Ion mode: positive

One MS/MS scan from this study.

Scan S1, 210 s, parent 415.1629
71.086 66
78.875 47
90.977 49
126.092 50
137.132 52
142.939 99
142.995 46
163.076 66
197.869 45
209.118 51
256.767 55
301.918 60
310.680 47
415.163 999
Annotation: Ion formula C23H24N2NaO4+; adduct and structure open. Another ion of the same compound would help confirm this.
